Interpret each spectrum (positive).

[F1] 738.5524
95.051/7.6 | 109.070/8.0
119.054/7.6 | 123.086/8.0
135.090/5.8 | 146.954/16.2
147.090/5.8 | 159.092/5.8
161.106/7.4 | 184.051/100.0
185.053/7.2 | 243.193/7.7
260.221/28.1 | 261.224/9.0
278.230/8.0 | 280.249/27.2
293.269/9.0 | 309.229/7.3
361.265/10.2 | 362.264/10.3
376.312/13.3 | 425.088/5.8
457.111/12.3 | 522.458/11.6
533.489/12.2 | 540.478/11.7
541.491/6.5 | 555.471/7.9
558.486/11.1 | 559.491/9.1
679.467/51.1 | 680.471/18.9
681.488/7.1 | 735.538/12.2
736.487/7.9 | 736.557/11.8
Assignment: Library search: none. No formula scored well. Precursor loses C6H12O6 to 558.486. Retention time: 9.1 min.

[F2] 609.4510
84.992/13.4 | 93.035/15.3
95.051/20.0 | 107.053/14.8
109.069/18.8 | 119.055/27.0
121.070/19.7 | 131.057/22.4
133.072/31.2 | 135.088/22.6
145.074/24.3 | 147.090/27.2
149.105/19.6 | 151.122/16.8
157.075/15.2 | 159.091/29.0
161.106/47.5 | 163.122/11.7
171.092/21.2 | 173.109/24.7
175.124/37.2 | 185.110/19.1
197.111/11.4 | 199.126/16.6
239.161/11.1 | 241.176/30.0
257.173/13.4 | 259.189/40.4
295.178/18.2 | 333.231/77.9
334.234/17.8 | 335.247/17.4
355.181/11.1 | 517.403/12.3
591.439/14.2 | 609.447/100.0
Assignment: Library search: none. No formula scored well. Precursor loses H2O to 591.439. Small ions: 163.122 C10H15N2+. Retention time: 8.7 min.

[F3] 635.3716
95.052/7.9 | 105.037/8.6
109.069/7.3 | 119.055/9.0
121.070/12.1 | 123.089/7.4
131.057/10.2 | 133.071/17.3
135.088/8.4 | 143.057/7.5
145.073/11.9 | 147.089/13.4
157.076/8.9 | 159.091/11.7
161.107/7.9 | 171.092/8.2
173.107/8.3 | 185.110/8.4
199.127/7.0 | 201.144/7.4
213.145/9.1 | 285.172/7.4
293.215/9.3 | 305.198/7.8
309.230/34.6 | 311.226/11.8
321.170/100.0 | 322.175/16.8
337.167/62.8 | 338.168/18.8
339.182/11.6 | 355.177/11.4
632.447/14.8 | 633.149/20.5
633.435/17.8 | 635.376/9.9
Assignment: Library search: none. No formula scored well. Small ions: 157.076 C10H9N2+. Retention time: 8.7 min.

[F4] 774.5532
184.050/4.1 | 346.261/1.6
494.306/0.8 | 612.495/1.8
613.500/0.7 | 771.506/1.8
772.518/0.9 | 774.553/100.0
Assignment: Probably HexCer 37:4;O3, C43H77NO9, as [M+Na]+. This scan alone may not settle the call. Retention time: 9.3 min.
Peaks: 184.050: C10H9NaO2+•; 612.495: C37H67NNaO4+; 774.553: precursor

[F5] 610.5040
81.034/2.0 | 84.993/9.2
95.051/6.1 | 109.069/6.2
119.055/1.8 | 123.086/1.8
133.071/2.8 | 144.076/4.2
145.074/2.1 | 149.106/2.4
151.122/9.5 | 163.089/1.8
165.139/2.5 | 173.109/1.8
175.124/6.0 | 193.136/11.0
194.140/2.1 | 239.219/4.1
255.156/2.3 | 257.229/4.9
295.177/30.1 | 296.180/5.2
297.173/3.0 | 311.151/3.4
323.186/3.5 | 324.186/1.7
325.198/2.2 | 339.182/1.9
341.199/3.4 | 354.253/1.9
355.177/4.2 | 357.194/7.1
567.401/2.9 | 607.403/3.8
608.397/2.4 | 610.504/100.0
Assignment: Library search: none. No formula scored well. Small ions: 165.139 C10H17N2+, 81.034 C5H5O+. Retention time: 8.8 min.

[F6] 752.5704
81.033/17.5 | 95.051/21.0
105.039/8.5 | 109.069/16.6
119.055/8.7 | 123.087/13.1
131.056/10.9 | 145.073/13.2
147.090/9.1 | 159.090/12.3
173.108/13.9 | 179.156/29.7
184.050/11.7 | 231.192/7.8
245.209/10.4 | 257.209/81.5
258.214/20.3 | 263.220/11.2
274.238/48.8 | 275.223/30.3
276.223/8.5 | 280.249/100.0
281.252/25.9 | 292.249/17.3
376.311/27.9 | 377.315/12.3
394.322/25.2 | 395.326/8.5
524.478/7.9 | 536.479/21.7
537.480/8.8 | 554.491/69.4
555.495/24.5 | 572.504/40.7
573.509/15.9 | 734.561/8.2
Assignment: Ion formula probably C43H78NO9+. Another ion of the same compound would help confirm this. Retention time: 9.4 min.

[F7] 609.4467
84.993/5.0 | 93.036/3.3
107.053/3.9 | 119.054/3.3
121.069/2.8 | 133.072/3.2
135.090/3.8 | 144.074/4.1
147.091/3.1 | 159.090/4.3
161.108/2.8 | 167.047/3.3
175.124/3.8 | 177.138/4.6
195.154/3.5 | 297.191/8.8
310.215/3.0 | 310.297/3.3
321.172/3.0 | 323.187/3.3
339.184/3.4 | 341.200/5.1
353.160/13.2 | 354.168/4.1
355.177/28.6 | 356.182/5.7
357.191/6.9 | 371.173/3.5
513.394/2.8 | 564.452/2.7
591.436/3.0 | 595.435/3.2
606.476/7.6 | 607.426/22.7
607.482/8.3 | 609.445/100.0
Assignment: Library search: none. No formula scored well. Precursor loses H2O to 591.436. Retention time: 9.6 min.

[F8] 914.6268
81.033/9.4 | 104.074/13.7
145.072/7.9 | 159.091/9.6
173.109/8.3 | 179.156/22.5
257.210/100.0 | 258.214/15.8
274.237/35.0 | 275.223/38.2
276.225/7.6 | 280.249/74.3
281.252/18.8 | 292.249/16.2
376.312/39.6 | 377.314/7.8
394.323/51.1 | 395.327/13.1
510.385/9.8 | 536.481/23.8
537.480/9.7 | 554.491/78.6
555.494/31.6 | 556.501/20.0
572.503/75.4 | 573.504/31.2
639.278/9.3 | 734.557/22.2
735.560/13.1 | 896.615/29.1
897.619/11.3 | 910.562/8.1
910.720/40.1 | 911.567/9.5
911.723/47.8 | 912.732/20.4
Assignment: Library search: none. No formula scored well. Precursor loses H2O to 896.615. Small ions: 81.033 C5H5O+. Retention time: 8.7 min.

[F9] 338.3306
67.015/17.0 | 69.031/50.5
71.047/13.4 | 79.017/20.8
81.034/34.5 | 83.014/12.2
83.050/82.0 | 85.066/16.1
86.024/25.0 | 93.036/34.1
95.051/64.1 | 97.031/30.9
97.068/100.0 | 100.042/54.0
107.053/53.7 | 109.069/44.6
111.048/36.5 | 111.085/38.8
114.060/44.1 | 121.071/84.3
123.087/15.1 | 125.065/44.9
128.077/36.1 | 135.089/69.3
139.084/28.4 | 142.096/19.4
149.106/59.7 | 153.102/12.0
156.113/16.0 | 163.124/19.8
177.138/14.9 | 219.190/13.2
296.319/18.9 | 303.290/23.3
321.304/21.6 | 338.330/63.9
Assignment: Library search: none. No formula scored well. Precursor loses NH3 to 321.304, C2H2O to 296.319. Small ions: 86.024 C3H4NO2+, 83.050 C5H7O+, 81.034 C5H5O+. Retention time: 8.7 min.

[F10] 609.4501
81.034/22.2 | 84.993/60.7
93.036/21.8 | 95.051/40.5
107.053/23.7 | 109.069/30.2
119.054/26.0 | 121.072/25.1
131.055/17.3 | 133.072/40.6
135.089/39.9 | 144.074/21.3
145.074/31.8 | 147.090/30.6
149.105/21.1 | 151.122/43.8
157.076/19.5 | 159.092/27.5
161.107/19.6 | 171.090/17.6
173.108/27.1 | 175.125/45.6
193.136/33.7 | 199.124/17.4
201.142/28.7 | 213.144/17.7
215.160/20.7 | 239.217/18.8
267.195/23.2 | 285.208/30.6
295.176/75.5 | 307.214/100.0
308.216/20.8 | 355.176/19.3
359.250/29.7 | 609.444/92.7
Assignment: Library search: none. No formula scored well. Small ions: 161.107 C10H13N2+, 157.076 C10H9N2+. Retention time: 8.7 min.

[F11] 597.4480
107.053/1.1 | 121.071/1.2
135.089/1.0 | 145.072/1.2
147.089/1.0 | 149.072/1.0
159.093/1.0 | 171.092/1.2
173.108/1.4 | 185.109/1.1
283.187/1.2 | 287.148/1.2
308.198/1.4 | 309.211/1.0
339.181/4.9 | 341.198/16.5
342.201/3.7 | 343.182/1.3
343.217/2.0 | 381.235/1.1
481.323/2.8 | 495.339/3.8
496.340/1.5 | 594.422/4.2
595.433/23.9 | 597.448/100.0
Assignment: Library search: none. No formula scored well. Retention time: 9.4 min.

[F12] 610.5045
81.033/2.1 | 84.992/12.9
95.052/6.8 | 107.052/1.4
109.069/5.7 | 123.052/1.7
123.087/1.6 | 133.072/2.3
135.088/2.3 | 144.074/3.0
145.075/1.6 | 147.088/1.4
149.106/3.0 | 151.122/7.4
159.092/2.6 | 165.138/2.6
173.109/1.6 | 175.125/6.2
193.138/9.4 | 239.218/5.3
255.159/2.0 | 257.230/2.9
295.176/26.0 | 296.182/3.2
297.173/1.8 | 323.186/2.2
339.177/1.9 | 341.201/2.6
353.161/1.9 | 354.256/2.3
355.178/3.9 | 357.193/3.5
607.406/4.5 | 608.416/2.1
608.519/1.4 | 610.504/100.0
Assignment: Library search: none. No formula scored well. Small ions: 81.033 C5H5O+. Retention time: 8.8 min.

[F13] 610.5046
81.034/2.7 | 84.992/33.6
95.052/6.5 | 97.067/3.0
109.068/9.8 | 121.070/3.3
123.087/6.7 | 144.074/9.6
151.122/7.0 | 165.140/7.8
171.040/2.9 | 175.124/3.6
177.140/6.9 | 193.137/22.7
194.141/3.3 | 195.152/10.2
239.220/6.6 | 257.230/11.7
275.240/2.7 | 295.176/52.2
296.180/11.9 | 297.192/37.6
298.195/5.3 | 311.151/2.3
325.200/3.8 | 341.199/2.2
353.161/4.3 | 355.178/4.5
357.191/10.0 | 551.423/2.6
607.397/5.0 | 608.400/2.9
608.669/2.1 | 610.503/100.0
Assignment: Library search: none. No formula scored well. Small ions: 171.040 C6H7N2O4+, 81.034 C5H5O+. Retention time: 8.9 min.

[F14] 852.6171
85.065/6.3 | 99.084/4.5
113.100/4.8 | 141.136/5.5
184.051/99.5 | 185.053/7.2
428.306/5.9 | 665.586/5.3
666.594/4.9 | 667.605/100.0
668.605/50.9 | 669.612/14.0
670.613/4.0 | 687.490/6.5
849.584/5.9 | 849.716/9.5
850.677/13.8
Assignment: Ion formula probably C48H87NO9P+. Retention time: 9.2 min.

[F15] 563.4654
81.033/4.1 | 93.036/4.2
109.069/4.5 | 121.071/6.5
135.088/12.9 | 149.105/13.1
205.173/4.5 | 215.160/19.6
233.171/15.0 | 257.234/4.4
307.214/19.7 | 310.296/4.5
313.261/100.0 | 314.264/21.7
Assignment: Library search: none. No formula scored well. Retention time: 9.6 min.

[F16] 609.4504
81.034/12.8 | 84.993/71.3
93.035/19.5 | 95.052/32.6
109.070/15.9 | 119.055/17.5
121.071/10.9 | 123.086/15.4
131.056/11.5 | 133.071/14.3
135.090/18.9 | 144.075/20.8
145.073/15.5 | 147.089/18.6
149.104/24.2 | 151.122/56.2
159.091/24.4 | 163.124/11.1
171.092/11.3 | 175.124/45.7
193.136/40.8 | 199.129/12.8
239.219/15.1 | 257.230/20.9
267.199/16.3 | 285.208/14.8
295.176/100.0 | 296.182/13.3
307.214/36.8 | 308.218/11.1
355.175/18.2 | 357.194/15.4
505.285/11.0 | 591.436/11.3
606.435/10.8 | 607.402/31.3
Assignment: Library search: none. No formula scored well. Small ions: 163.124 C10H15N2+. Retention time: 8.8 min.

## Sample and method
Species: Sarcophyton glaucum
MS platform: maXis
Sample metadata: setting: Turtle Cove; extract: dichloromethane-methanol (1:1); strain: S. glaucum clade D; material: soft coral crude extract; latitude and longitude as deposited: 7.08 N, 134.26 E; method: C18 reverse phase, ESI positive, maXis
Project: Sarcophyton coral samples from Palau
Keywords: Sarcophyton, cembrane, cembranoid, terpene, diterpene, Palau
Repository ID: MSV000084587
